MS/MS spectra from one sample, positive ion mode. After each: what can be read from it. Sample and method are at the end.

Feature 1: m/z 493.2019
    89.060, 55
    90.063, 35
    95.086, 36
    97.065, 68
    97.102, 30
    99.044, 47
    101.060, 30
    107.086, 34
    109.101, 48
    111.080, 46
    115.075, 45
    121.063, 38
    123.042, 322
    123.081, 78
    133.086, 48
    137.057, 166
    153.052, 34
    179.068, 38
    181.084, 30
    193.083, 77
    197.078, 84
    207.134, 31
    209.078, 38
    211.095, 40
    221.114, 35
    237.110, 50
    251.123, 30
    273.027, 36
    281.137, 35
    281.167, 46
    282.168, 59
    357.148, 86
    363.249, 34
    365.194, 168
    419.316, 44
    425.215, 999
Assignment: Fragments with one fitting formula: 97.065 C6H9O+, 89.060 C4H9O2+. Observed at 649 s.

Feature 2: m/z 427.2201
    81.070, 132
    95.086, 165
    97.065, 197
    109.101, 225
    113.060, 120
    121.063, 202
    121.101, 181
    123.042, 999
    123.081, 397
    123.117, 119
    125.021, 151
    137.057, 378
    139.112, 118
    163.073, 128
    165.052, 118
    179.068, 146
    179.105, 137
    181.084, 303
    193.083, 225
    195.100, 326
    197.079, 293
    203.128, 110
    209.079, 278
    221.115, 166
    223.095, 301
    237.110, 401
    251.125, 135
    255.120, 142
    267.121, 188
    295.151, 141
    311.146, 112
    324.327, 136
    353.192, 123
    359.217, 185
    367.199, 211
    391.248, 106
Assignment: Losses from the precursor: C2H4O2 to 367.199. Fragments with one fitting formula: 139.112 C9H15O+, 123.117 C9H15+, 121.101 C9H13+, 113.060 C6H9O2+, 109.101 C8H13+, 97.065 C6H9O+, 95.086 C7H11+, 81.070 C6H9+. Observed at 650 s.

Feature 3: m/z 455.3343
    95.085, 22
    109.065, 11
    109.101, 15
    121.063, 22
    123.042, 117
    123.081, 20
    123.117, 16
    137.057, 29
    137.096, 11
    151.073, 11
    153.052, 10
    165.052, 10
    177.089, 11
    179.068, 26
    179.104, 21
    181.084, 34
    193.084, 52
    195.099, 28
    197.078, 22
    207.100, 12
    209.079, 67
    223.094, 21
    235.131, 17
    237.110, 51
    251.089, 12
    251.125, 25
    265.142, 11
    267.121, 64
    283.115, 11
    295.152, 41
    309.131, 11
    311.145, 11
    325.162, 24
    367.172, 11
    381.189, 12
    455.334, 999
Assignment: C24H48NaO6+; most likely C24H48O6 as [M+Na]+. No structure assigned. Confidence 0.84. Observed at 651 s.
Annotated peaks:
  m/z 95.085 C7H11+
  m/z 109.065 C7H9O+
  m/z 109.101 C8H13+
  m/z 121.063 C6H10NaO+
  m/z 123.042 C5H8NaO2+
  m/z 123.117 C9H15+
  m/z 137.057 C6H10NaO2+
  m/z 137.096 C9H13O+
  m/z 151.073 C7H12NaO2+
  m/z 153.052 C6H10NaO3+
  m/z 179.104 C9H16NaO2+
  m/z 181.084 C8H14NaO3+
  m/z 195.099 C9H16NaO3+
  m/z 197.078 C8H14NaO4+
  m/z 455.334 C24H48NaO6+ precursor

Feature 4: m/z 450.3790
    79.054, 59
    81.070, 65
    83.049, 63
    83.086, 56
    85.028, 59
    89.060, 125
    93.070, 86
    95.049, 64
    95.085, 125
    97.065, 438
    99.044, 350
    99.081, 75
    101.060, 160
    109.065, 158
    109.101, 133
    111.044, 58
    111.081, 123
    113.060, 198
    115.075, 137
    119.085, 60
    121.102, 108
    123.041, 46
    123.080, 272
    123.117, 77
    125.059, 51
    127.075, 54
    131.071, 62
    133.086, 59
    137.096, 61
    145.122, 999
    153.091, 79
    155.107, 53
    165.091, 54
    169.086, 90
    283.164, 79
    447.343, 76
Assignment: C24H52NO6+; most likely C24H48O6 as [M+NH4]+. No structure assigned. Another ion of the same compound would help confirm this. Confidence 0.80. Observed at 652 s.
Annotated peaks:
  m/z 79.054 C6H7+
  m/z 81.070 C6H9+
  m/z 83.049 C5H7O+
  m/z 83.086 C6H11+
  m/z 85.028 C4H5O2+
  m/z 93.070 C7H9+
  m/z 95.049 C6H7O+
  m/z 95.085 C7H11+
  m/z 97.065 C6H9O+
  m/z 99.044 C5H7O2+
  m/z 99.081 C6H11O+
  m/z 101.060 C5H9O2+
  m/z 109.065 C7H9O+
  m/z 109.101 C8H13+
  m/z 111.044 C6H7O2+
  m/z 111.081 C7H11O+
  m/z 113.060 C6H9O2+
  m/z 115.075 C6H11O2+
  m/z 119.085 C9H11+
  m/z 121.102 C9H13+
  m/z 123.117 C9H15+
  m/z 125.059 C7H9O2+
  m/z 127.075 C7H11O2+
  m/z 131.071 C6H11O3+
  m/z 137.096 C9H13O+
  m/z 145.122 C8H17O2+
  m/z 153.091 C9H13O2+
  m/z 155.107 C9H15O2+
  m/z 165.091 C10H13O2+
  m/z 169.086 C9H13O3+

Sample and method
Source given for the study: environmental samples
MS platform: Q Exactive
Extract: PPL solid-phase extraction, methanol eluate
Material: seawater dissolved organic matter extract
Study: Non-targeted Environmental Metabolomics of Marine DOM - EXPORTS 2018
